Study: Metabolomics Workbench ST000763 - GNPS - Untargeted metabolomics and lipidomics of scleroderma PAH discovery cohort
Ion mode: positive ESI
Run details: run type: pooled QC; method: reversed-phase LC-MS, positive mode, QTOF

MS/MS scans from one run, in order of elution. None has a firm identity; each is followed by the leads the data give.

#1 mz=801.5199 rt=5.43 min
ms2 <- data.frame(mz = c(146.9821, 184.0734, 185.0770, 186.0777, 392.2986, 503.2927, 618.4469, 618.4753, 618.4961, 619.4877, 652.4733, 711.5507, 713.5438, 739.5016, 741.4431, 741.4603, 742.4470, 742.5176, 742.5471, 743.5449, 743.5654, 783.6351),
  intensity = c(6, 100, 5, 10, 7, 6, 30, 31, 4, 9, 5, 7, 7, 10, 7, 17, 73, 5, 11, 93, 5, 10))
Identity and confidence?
Tentative composition C44H76NNaO8P+. The selected precursor is its M+1 isotope peak.

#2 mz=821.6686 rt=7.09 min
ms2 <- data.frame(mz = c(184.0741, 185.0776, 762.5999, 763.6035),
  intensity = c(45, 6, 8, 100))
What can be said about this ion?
Tentative composition C45H94N2O8P+.

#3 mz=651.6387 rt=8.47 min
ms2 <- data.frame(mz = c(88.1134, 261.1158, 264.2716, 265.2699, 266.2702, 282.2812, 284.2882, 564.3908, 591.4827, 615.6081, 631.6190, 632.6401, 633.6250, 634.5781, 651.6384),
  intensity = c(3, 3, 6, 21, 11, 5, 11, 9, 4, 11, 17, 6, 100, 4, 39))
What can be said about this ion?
Tentative composition C41H83N2O3+. A better scan would help confirm this.

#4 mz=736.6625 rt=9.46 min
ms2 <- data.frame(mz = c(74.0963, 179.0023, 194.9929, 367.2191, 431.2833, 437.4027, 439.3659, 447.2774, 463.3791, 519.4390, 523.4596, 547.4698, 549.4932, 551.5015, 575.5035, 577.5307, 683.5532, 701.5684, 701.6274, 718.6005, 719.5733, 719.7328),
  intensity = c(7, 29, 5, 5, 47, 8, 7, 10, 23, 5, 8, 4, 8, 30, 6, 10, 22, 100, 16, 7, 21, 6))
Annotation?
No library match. No confident formula. Losses from the precursor: H2O + NH3 to 701.6274. Small ions: 74.0963 C4H12N+.

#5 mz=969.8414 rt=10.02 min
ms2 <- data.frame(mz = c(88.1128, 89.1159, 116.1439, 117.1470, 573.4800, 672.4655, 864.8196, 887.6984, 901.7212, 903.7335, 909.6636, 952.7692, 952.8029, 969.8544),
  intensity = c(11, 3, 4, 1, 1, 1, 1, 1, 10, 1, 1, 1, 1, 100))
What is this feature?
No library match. No confident formula. Small ions: 116.1439 C7H18N+, 88.1128 C5H14N+.

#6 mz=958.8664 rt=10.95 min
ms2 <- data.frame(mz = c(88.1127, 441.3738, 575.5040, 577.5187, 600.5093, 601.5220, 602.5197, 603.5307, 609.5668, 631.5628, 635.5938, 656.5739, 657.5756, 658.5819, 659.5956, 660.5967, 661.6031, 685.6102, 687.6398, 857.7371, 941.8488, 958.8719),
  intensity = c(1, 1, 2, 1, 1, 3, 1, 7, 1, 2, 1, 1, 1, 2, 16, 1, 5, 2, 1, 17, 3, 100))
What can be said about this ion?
Tentative composition C61H114NO6+. The selected precursor is its M+2 isotope peak.

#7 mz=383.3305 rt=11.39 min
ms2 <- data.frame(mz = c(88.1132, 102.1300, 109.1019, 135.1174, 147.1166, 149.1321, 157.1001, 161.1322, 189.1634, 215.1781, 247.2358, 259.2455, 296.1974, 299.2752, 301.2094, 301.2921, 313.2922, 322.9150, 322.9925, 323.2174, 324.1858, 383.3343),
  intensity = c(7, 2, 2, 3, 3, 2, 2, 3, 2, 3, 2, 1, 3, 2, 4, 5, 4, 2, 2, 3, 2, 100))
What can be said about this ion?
Tentative composition C27H43O+.

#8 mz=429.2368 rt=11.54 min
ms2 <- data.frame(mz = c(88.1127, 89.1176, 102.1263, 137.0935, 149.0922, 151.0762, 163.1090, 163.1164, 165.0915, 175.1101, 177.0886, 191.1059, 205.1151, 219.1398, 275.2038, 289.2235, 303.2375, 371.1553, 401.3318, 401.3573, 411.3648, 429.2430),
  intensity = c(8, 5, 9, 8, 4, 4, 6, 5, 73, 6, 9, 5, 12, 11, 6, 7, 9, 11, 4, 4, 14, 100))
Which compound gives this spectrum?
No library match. No confident formula. Small ions: 149.0922 C5H13N2O3+, 88.1127 C5H14N+.

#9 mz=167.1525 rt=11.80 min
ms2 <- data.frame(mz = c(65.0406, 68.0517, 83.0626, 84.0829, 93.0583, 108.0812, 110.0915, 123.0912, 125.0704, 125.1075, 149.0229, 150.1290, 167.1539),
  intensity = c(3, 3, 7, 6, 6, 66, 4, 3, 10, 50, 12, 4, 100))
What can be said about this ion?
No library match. No confident formula.

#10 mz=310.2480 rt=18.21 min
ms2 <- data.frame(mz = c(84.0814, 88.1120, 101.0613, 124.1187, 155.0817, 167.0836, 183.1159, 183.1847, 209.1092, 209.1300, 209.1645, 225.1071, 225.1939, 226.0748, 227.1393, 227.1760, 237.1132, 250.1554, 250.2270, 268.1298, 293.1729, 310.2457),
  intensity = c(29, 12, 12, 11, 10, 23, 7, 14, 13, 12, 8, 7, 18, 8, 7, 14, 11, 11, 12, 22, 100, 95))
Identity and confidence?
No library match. No confident formula. Losses from the precursor: C2H4O2 to 250.2270. Small ions: 88.1120 C5H14N+, 84.0814 C5H10N+.
